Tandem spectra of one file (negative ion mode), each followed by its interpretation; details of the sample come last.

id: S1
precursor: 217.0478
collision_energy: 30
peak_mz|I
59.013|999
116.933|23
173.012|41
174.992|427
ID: [M+Cl]- of C6H14O6; probably Mannitol, OCC(O)C(O)C(O)C(O)CO or a near isomer. The spectrum may be mixed. It comes off at 528 s.
Ranked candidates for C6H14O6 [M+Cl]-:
  Mannitol, OCC(O)C(O)C(O)C(O)CO (22%)
  not listed (78%)

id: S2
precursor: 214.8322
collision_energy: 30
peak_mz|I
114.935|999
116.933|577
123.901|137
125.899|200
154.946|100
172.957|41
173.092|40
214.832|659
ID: Likely inorganic or metal-containing ion. It comes off at 528 s.

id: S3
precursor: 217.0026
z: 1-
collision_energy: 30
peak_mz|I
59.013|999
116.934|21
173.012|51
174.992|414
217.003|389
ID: Mass differences fit C2H2O to 174.992. Candidate ion formulas, none certain: C4H11O6P2- (83% of fragment height); C5H5N4O4S- (89% of fragment height). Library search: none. It comes off at 528 s.

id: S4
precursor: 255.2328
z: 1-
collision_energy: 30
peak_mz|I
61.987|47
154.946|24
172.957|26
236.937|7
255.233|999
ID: Tentative composition C16H31O2-. It comes off at 529 s.

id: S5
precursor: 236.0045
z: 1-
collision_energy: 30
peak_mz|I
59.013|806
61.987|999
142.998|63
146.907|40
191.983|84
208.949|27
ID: Candidate ion formulas, none certain: C6H6NO9- (69% of fragment height); C7H10NO4S2- (72% of fragment height). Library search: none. It comes off at 529 s.

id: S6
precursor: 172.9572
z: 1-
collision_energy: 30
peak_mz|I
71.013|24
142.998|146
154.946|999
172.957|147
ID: Likely inorganic or metal-containing ion. It comes off at 529 s.

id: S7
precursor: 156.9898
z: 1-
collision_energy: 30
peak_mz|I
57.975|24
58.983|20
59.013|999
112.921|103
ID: Mass differences fit H3PO4 to 59.013. Formula: undetermined. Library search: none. It comes off at 530 s.

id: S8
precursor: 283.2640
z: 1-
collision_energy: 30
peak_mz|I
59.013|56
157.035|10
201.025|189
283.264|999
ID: Tentative composition C18H35O2-. It comes off at 530 s.

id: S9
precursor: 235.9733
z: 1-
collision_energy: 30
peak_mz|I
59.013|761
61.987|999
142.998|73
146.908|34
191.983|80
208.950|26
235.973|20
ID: Likely salt cluster ion: C4H8NO6PK-. The spectrum may be mixed. It comes off at 530 s.

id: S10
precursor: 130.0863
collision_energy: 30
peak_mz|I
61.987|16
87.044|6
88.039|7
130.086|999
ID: Mass differences fit C3H6 to 88.039. Tentative composition C6H12NO2-. It comes off at 530 s.

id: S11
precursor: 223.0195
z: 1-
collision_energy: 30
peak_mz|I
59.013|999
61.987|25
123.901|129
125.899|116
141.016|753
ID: Likely salt cluster ion: C6H9O6Na2-. It comes off at 530 s.

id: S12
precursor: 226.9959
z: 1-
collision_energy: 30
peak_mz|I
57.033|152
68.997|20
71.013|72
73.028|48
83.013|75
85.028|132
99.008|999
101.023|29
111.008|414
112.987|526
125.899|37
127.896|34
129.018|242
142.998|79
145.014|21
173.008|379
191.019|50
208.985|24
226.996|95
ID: Peaks explained: 112.987 C4HO4-, 99.008 C4H3O3-. Ion C6H8ClO7-, likely [M-H]- of C6H9ClO7; structure open. It comes off at 530 s.
Ranked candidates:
  O=C1OC(C(O)CO)C2(O)OC12O as [M+Cl]- (8%)
  5-[(1S)-1,2-dihydroxyethyl]-4-hydroperoxyoxolane-2,3-dione, O=C1OC(C(O)CO)C(OO)C1=O as [M+Cl]- (7%)
  5-[(1S)-1,2-dihydroxyethyl]-3,3-dihydroxyoxolane-2,4-dione, O=C1OC(C(O)CO)C(=O)C1(O)O as [M+Cl]- (6%)
  O=C(O)C(O)C(O)C(Cl)C(O)C(=O)O as [M-H]- (in silico) (4%)
  not listed (75%)

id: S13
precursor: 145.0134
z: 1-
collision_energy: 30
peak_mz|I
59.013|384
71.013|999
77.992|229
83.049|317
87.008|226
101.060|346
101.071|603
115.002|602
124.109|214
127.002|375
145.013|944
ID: Mass differences fit H2O to 127.002, CH2O to 115.002, C2H2O3 to 71.013, C3H2O3 to 59.013. Formula: undetermined. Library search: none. The spectrum may be mixed. It comes off at 531 s.

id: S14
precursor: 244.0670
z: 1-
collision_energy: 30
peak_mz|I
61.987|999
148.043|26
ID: Candidate ion formulas, none certain: C6H14NO9- (66% of fragment height). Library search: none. It comes off at 531 s.

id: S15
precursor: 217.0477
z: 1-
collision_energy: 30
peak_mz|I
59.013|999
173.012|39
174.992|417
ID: [M+Cl]- of C6H14O6; probably Mannitol, OCC(O)C(O)C(O)C(O)CO or a near isomer. The spectrum may be mixed. It comes off at 531 s.
Ranked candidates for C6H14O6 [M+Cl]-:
  Mannitol, OCC(O)C(O)C(O)C(O)CO (22%)
  not listed (78%)

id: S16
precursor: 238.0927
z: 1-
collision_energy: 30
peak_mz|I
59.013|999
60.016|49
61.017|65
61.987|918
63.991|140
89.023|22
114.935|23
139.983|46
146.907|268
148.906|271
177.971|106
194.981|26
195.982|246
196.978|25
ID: Composition C8H16NO7-; not identified further. A better scan would help confirm this. The spectrum may be mixed. It comes off at 531 s.

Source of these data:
Sample origin: Mus musculus
MS platform: Thermo Q Exactive HF-X Orbitrap
Preparation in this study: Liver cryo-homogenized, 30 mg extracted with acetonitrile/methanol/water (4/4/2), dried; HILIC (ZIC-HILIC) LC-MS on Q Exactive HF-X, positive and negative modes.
Extract: acetonitrile/methanol/water 4/4/2
Treatment: fed (control)
Method: HILIC negative mode
Genotype: wild type
Material: Liver
Data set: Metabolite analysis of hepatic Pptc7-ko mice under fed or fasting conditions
